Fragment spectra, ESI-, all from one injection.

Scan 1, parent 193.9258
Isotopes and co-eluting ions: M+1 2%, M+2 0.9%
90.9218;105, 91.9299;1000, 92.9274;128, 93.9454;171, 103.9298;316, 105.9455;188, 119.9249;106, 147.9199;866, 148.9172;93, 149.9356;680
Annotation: Likely inorganic or metal-containing ion. RT = 11.0 min Collision energy 21.5.

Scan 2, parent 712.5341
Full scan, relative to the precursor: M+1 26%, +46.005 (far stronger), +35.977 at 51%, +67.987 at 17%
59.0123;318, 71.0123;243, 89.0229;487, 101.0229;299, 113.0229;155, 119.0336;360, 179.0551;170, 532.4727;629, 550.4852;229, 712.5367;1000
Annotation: Composition C40H74NO9-; not identified further. RT = 11.0 min Collision energy 21.5.

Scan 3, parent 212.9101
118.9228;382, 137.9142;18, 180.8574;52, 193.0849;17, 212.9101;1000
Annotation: Likely inorganic or metal-containing ion. RT = 11.0 min Collision energy 21.5.

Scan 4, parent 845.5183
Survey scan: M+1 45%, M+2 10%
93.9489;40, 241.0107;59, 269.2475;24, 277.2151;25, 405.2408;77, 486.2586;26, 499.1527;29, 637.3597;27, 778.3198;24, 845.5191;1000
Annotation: Likely the lipid PI 35:3 (C44H79O13P, [M-H]-). RT = 11.0 min Collision energy 21.5.

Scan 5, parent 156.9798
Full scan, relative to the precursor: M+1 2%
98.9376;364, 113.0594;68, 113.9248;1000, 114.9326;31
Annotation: Likely inorganic or metal-containing ion. RT = 11.0 min Collision energy 21.5.

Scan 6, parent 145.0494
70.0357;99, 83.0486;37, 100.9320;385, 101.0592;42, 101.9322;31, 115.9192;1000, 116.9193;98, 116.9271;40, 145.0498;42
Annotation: Likely inorganic or metal-containing ion. The spectrum may be mixed. RT = 11.0 min Collision energy 21.5.

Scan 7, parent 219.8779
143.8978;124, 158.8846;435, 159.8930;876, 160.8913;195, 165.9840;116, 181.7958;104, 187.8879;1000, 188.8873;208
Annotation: Likely inorganic or metal-containing ion. RT = 11.0 min Collision energy 21.5.

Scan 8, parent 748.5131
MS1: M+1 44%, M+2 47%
89.0230;107, 96.9832;62, 162.0680;75 [C7H13ClNO-], 256.1430;76, 450.2536;71, 553.5869;71, 670.3054;72, 712.5347;1000 [C40H74NO9- loss of HCl], 748.5118;403 [precursor]
Annotation: Likely formula C40H75NO9 ([M+Cl]-, ion C40H75ClNO9-). This scan alone may not settle the call. RT = 11.0 min Collision energy 21.5.

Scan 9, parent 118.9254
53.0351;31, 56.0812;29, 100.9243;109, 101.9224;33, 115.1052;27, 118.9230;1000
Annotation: Likely inorganic or metal-containing ion. This scan alone may not settle the call. The spectrum may be mixed. RT = 11.0 min Collision energy 21.5.

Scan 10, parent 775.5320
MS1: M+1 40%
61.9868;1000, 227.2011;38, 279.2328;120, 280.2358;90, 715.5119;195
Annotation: Ion formula probably C41H77NO10P-. What was isolated is the M+1 isotope of that ion. RT = 11.0 min Collision energy 21.5.

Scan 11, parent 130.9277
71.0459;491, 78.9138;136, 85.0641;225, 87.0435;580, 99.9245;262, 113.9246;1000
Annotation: Likely inorganic or metal-containing ion. The spectrum may be mixed. RT = 11.1 min Collision energy 21.5.

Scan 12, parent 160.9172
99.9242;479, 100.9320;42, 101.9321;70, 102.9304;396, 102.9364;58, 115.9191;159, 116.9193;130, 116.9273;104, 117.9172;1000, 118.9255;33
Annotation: Likely inorganic or metal-containing ion. The spectrum may be mixed. RT = 11.1 min Collision energy 21.5.

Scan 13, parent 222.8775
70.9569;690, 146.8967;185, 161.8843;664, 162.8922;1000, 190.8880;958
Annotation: Likely inorganic or metal-containing ion. RT = 11.1 min Collision energy 21.5.

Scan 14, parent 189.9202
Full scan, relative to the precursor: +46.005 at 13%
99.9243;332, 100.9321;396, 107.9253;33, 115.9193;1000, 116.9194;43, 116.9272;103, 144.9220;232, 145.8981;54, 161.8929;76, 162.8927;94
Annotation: Likely inorganic or metal-containing ion. RT = 11.1 min Collision energy 21.5.

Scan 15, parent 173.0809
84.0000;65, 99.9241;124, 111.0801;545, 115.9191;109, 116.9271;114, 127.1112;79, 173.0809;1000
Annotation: Likely inorganic or metal-containing ion. This scan alone may not settle the call. RT = 11.1 min Collision energy 21.5.

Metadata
Organism or sample type: Solanum lycopersicum
MS platform: Thermo Q Exactive Plus Orbitrap
Study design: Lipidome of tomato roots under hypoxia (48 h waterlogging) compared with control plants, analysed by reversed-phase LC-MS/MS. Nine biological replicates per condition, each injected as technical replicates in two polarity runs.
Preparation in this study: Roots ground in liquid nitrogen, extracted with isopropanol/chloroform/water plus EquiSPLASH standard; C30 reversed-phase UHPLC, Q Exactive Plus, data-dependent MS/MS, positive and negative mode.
Treatment: control (no waterlogging)
Material: roots
Extract: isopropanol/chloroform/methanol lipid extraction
Strain: Moneymaker
Method: C30 reversed phase, negative mode
Study: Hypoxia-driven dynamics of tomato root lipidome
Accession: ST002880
